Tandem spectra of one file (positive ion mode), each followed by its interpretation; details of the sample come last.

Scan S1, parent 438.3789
71.0859 28 C5H11+
85.1013 22 C6H13+
89.0598 100
107.0705 5 C4H11O3+
123.0417 5
133.0860 60
151.0966 5 C6H15O4+
177.1124 15
239.1493 43 C10H23O6+
421.3529 22 C23H49O6+
-> Ion C23H52NO6+, likely [M+NH4]+ of C23H48O6; structure open. Class: Organooxygen compounds. Retention 821 s.
Candidates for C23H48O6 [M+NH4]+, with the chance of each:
- 0.30 2-[2-[2-[2-(2-tridecoxyethoxy)ethoxy]ethoxy]ethoxy]ethanol, CCCCCCCCCCCCCOCCOCCOCCOCCOCCO
- 0.07 CCCCCCCCCCCC(C)OCCOCCOCCOCCOCCO (in silico)
- 0.63 not listed

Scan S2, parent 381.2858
84.0809 11 C5H10N+
86.0965 11 C5H12N+
112.0758 10 C6H10NO+
126.0914 14 C7H12NO+
180.1019 7 C10H14NO2+
234.1127 14
279.1706 6 C15H23N2O3+
291.1700 21
336.2280 19 C18H30N3O3+
381.2865 100 C20H37N4O3+ precursor
-> Ion formula probably C20H37N4O3+. A better scan would help confirm this. Retention 821 s.
Candidates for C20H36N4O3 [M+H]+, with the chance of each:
- 0.25 CCCCN1C(=O)C(CC(=O)NCCCN(C)C)CC(C(=O)N(C)C)=C1C
- 0.75 not listed

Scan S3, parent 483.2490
79.0544 9 C6H7+
81.0700 21 C6H9+
89.0598 17 C4H9O2+
93.0700 12 C7H9+
95.0856 16 C7H11+
133.0861 11 C6H13O3+
148.9976 91 C2H7NaO4P+
335.2580 22 C21H35O3+
357.2400 12
483.2493 100 C23H41NaO7P+ precursor
-> Ion formula probably C23H41NaO7P+. Retention 823 s.
Candidates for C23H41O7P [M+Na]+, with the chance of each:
- 0.47 CCC=CCC=CCC=CCCCCCCCC(=O)OCC(O)COP(=O)(O)OCC
- 0.53 not listed

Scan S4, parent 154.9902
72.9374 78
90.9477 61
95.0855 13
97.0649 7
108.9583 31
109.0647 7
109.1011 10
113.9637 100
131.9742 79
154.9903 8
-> Likely inorganic or metal-containing ion. Retention 826 s.

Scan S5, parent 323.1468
79.0544 31 C6H7+
81.0337 41 C5H5O+
81.0700 44 C6H9+
93.0699 36 C7H9+
95.0492 32 C6H7O+
105.0699 21 C8H9+
107.0855 31 C8H11+
133.1013 20 C10H13+
151.1118 44 C10H15O+
277.2159 100
-> Ion formula probably C15H24NaO6+. Retention 826 s.

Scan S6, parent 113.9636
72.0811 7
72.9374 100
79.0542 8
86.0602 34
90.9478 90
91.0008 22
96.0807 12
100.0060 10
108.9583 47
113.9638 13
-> Likely iron adduct ion: FeC2H4NO+. Retention 829 s.

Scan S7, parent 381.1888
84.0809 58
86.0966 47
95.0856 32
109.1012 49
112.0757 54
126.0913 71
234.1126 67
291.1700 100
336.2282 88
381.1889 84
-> Small ions: 109.1012 C8H13+, 95.0856 C7H11+, 86.0966 C5H12N+, 84.0809 C5H10N+. Often a marker: 86.0966 (leucine or isoleucine immonium), 84.0809 (lysine or pipecolate immonium); isomers are possible. Retention 830 s.

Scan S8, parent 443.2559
81.0701 8 C6H9+
93.0699 9 C7H9+
95.0854 8 C7H11+
98.9842 71 H4O4P+
107.0855 8 C8H11+
123.0418 8
155.0104 97 C3H8O5P+
183.0417 100 C5H12O5P+
243.2109 8 C18H27+
261.2211 20 C18H29O+
-> Ion formula probably C23H40O6P+. Another ion of the same compound would help confirm this. Retention 830 s.

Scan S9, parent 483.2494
79.0543 11 C6H7+
81.0700 20 C6H9+
89.0597 17 C4H9O2+
93.0701 12 C7H9+
95.0856 19 C7H11+
123.0414 9 C5H8NaO2+
133.0855 10 C6H13O3+
148.9975 91 C2H7NaO4P+
335.2574 22
483.2488 100 C23H41NaO7P+ precursor
-> Ion formula probably C23H41NaO7P+. Retention 832 s.
Candidates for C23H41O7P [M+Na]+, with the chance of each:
- 0.47 CCC=CCC=CCC=CCCCCCCCC(=O)OCC(O)COP(=O)(O)OCC
- 0.53 not listed

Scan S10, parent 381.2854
84.0808 12 C5H10N+
86.0965 10 C5H12N+
109.1013 8 C8H13+
112.0757 12 C6H10NO+
126.0914 12 C7H12NO+
180.1019 7 C10H14NO2+
234.1127 13
291.1700 20
336.2282 23 C18H30N3O3+
381.2864 100 C20H37N4O3+ precursor
-> Ion formula probably C20H37N4O3+. A better scan would help confirm this. Retention 832 s.
Candidates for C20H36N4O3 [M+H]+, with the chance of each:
- 0.25 CCCCN1C(=O)C(CC(=O)NCCCN(C)C)CC(C(=O)N(C)C)=C1C
- 0.75 not listed

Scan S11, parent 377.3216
81.0700 67 C6H9+
83.0857 76 C6H11+
89.0597 80
133.0861 31
183.1170 32 C14H15+
195.1225 26
251.1791 49 C19H23+
252.1865 26 C19H24+•
253.1955 32 C19H25+
377.3202 100 C28H41+ precursor
-> The ion is C28H41+. Class: Steroids and steroid derivatives. Retention 833 s.
Candidates, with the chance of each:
- 0.10 CC(C)C(C)C=CC(C)C1CCC2C3=CC=C4C=CCCC4(C)C3=CCC21C as [M+H]+
- 0.03 1alpha-hydroxyvitamin D2, C=C1C(=CC=C2CCCC3(C)C2CCC3C(C)C=CC(C)C(C)C)CC(O)CC1O as [M+H-2H2O]+
- 0.87 not listed

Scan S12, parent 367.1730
95.0856 15 C7H11+
109.1011 20 C8H13+
123.0418 29 C5H8NaO2+
123.0805 15 C8H11O+
137.0576 14 C6H10NaO2+
181.0842 10 C8H14NaO3+
209.0791 11 C9H14NaO4+
237.1101 15 C11H18NaO4+
275.2013 12
367.1733 100 C17H28NaO7+ precursor
-> Ion C17H28NaO7+, likely [M+Na]+ of C17H28O7; structure open. Retention 838 s.

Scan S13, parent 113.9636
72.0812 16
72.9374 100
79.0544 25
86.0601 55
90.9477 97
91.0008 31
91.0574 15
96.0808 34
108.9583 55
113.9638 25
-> Likely iron adduct ion: FeC2H4NO+. Retention 839 s.

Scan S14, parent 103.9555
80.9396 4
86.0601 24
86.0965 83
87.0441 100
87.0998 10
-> Unassigned. Retention 839 s.

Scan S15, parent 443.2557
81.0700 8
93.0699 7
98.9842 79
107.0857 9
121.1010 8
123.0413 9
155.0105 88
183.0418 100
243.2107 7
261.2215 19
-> Small ions: 121.1010 C9H13+, 107.0857 C8H11+, 93.0699 C7H9+, 81.0700 C6H9+. Retention 839 s.

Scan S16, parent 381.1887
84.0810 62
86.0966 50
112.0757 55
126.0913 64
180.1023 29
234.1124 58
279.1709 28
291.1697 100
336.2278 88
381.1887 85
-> Small ions: 86.0966 C5H12N+, 84.0810 C5H10N+. Often a marker: 86.0966 (leucine or isoleucine immonium), 84.0810 (lysine or pipecolate immonium); isomers are possible. Retention 840 s.

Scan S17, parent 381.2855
84.0809 13 C5H10N+
86.0966 13 C5H12N+
112.0758 13 C6H10NO+
126.0913 15 C7H12NO+
180.1016 8 C10H14NO2+
234.1127 15
279.1703 6 C15H23N2O3+
291.1699 27
336.2282 24 C18H30N3O3+
381.2864 100 C20H37N4O3+ precursor
-> Ion formula probably C20H37N4O3+. A better scan would help confirm this. Retention 841 s.
Candidates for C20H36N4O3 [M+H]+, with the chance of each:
- 0.25 CCCCN1C(=O)C(CC(=O)NCCCN(C)C)CC(C(=O)N(C)C)=C1C
- 0.75 not listed

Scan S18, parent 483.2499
79.0543 13 C6H7+
81.0701 17 C6H9+
93.0700 11 C7H9+
95.0856 18 C7H11+
109.1012 10 C8H13+
123.0417 13 C5H8NaO2+
148.9976 75 C2H7NaO4P+
335.2574 19
357.2407 7
483.2495 100 C23H41NaO7P+ precursor
-> Ion formula probably C23H41NaO7P+. Retention 841 s.
Candidates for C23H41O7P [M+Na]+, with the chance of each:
- 0.47 CCC=CCC=CCC=CCCCCCCCC(=O)OCC(O)COP(=O)(O)OCC
- 0.53 not listed

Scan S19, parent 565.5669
281.2948 27 C18H37N2+
282.2788 100 C18H36NO+
299.3052 22 C18H39N2O+
309.3259 30 C20H41N2+
310.3099 98 C20H40NO+
327.3372 21 C20H43N2O+
565.5660 11 C36H73N2O2+ precursor
-> Likely N-[2-(hexadecanoylamino)ethyl]octadecanamide, CCCCCCCCCCCCCCCCCC(=O)NCCNC(=O)CCCCCCCCCCCCCCC or a close isomer (C36H72N2O2, [M+H]+). Class: Fatty Acyls. Retention 846 s.
Candidates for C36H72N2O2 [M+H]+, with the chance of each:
- 0.73 N-[2-(hexadecanoylamino)ethyl]octadecanamide, CCCCCCCCCCCCCCCCCC(=O)NCCNC(=O)CCCCCCCCCCCCCCC
- 0.27 not listed

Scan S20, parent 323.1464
81.0701 17 C6H9+
93.0698 13 C7H9+
95.0855 20 C7H11+
109.1014 12 C8H13+
121.1012 13 C9H13+
123.0804 11 C8H11O+
137.0961 12 C9H13O+
265.1039 11 C12H18NaO5+
277.2160 53
323.1466 100 C15H24NaO6+ precursor
-> Ion formula probably C15H24NaO6+. Retention 848 s.

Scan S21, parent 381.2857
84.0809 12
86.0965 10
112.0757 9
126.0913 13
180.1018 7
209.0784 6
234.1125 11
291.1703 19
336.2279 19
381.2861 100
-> Tentative formulas, best first: C20H37N4O3+ (score 0.10, explains 78%). Precursor loses C2H7N to 336.2279. Small ions: 86.0965 C5H12N+, 84.0809 C5H10N+. Often a marker: 86.0965 (leucine or isoleucine immonium), 84.0809 (lysine or pipecolate immonium); isomers are possible. Retention 850 s.

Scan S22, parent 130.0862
74.0966 3
84.0445 100 C4H6NO+
84.0809 23 C5H10N+
87.0041 39
87.0441 30 C4H7O2+
96.0094 6
112.0757 37 C6H10NO+
113.9637 15
130.0863 18 C6H12NO2+ precursor
-> Ion C6H12NO2+, likely [M+H]+ of C6H11NO2; structure open. Retention 852 s.

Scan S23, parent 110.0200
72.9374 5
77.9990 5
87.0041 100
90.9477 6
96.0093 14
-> Likely magnesium adduct ion: MgC2H4N3O+. Retention 852 s.

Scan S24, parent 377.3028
81.0700 20 C6H9+
83.0856 18 C6H11+
95.0856 17 C7H11+
109.0646 11 C7H9O+
109.1012 15 C8H13+
121.1010 9 C9H13+
123.0804 58 C8H11O+
179.1432 31 C12H19O+
321.2415 11 C20H33O3+
377.3054 100 C24H41O3+ precursor
-> Ion C24H41O3+, likely [M+H]+ of C24H40O3; structure open. Class: Fatty Acyls. Retention 853 s.
Candidates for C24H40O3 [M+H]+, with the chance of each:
- 0.16 CCCCCc1oc(C=CCCCCCCCCC(=O)OCC)c(C)c1C (in silico)
- 0.84 not listed

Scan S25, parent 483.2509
81.0702 17 C6H9+
93.0700 16 C7H9+
95.0857 24 C7H11+
105.0700 6 C8H9+
109.1012 6 C8H13+
123.0804 6 C8H11O+
148.9976 79 C2H7NaO4P+
335.2586 19 C21H35O3+
357.2410 6
483.2510 100 C23H41NaO7P+ precursor
-> Ion formula probably C23H41NaO7P+. Retention 853 s.
Candidates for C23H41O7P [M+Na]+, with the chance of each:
- 0.47 CCC=CCC=CCC=CCCCCCCCC(=O)OCC(O)COP(=O)(O)OCC
- 0.53 not listed

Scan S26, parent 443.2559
81.0700 14 C6H9+
93.0699 6 C7H9+
95.0856 11 C7H11+
98.9842 80 H4O4P+
107.0856 13 C8H11+
109.1013 5 C8H13+
123.0418 5
155.0106 100 C3H8O5P+
183.0418 92 C5H12O5P+
261.2221 14 C18H29O+
-> Ion formula probably C23H40O6P+. Another ion of the same compound would help confirm this. Retention 855 s.

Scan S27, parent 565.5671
281.2948 28 C18H37N2+
282.2788 100 C18H36NO+
299.3055 23 C18H39N2O+
309.3261 26 C20H41N2+
310.3098 97 C20H40NO+
327.3368 20 C20H43N2O+
565.5649 15 C36H73N2O2+ precursor
-> Likely N-[2-(hexadecanoylamino)ethyl]octadecanamide, CCCCCCCCCCCCCCCCCC(=O)NCCNC(=O)CCCCCCCCCCCCCCC or a close isomer (C36H72N2O2, [M+H]+). Class: Fatty Acyls. Retention 856 s.
Candidates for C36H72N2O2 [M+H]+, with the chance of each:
- 0.73 N-[2-(hexadecanoylamino)ethyl]octadecanamide, CCCCCCCCCCCCCCCCCC(=O)NCCNC(=O)CCCCCCCCCCCCCCC
- 0.27 not listed

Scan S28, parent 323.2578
81.0702 35 C6H9+
95.0855 41 C7H11+
107.0858 31 C8H11+
109.1012 38 C8H13+
121.1014 16 C9H13+
123.0806 45 C8H11O+
137.0961 31 C9H13O+
151.1124 16 C10H15O+
265.1049 32
277.2161 100 C18H29O2+
-> Ion C20H35O3+, likely [M+H]+ of C20H34O3; structure open. Retention 856 s.

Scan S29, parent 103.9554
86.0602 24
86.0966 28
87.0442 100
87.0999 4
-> Unassigned. Retention 859 s.

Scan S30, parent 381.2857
84.0809 16 C5H10N+
86.0967 12 C5H12N+
112.0757 13 C6H10NO+
126.0912 17 C7H12NO+
180.1019 7 C10H14NO2+
234.1130 19
279.1700 8 C15H23N2O3+
291.1704 26
336.2280 24 C18H30N3O3+
381.2862 100 C20H37N4O3+ precursor
-> Ion formula probably C20H37N4O3+. A better scan would help confirm this. Retention 860 s.
Candidates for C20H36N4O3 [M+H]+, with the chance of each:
- 0.37 CCCCN1C(=O)C(CC(=O)NCCCN(C)C)CC(C(=O)N(C)C)=C1C
- 0.63 not listed

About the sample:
Instrument: Q Exactive
Method: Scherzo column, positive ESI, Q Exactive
Run type: pooled QC
Dataset: Tomato Endophyte Positive Mode
